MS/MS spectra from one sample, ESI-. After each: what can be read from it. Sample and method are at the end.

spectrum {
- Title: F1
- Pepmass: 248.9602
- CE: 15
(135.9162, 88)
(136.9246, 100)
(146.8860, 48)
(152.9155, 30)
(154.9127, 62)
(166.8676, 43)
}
Reads as inorganic or metal-containing ion. This scan alone may not settle the call. Elutes at 864 s.

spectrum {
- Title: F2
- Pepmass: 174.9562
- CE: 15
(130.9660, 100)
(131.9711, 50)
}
Reads as inorganic or metal-containing ion. Elutes at 867 s.

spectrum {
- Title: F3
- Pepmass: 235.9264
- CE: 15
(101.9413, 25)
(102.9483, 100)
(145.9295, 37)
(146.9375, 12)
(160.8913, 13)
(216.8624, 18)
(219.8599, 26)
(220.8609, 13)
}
Reads as inorganic or metal-containing ion. Elutes at 869 s.

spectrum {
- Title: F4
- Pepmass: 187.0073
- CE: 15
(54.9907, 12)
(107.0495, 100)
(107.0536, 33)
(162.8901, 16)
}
Likely formula C7H8O4S ([M-H]-, ion C7H7O4S-). Elutes at 870 s.
Assigned peaks: 107.0495 = C7H7O- (SO3 lost)
Possible structures for C7H8O4S [M-H]- (probability): p-Cresol sulfate, Cc1ccc(OS(=O)(=O)O)cc1 (0.26); o-cresol sulfate, Cc1ccccc1OS(=O)(=O)O (0.04); not listed (0.70)

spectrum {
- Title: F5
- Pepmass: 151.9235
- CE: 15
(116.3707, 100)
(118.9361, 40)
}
Reads as inorganic or metal-containing ion. This scan alone may not settle the call. Elutes at 871 s.

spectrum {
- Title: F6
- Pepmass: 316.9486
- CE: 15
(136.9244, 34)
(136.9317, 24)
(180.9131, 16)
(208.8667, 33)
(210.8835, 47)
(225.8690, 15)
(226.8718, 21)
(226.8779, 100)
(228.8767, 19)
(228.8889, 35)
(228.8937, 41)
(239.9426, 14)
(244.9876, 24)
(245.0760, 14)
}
Reads as inorganic or metal-containing ion. This scan alone may not settle the call. Elutes at 879 s.

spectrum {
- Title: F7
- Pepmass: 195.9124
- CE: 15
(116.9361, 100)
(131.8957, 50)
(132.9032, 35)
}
Reads as inorganic or metal-containing ion. This scan alone may not settle the call. Elutes at 880 s.

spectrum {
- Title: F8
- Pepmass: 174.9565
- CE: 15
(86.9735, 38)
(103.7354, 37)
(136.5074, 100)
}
Reads as inorganic or metal-containing ion. This scan alone may not settle the call. Elutes at 882 s.

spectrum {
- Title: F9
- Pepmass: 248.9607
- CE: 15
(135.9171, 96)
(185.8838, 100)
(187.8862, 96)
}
Reads as inorganic or metal-containing ion. This scan alone may not settle the call. Elutes at 884 s.

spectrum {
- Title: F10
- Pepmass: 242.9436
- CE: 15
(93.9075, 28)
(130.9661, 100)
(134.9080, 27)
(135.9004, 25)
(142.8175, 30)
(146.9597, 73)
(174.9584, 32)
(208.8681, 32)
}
Reads as inorganic or metal-containing ion. This scan alone may not settle the call. Elutes at 885 s.

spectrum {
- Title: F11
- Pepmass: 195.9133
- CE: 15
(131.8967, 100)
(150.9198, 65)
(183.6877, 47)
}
Ion formula probably C5HCl3NO-. This scan alone may not settle the call. Much of the strong signal is not assigned to this ion. Elutes at 896 s.

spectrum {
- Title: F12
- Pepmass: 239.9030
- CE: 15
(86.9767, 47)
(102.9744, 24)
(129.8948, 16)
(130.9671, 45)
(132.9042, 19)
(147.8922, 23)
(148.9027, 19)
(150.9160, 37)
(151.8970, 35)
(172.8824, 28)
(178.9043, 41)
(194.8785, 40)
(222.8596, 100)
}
Reads as inorganic or metal-containing ion. This scan alone may not settle the call. Elutes at 898 s.

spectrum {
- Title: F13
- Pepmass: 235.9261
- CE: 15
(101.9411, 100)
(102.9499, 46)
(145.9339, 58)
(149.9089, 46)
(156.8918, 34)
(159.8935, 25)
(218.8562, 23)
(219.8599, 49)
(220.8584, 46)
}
Reads as inorganic or metal-containing ion. This scan alone may not settle the call. Elutes at 900 s.

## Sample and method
MS platform: Waters SYNAPT G2-S
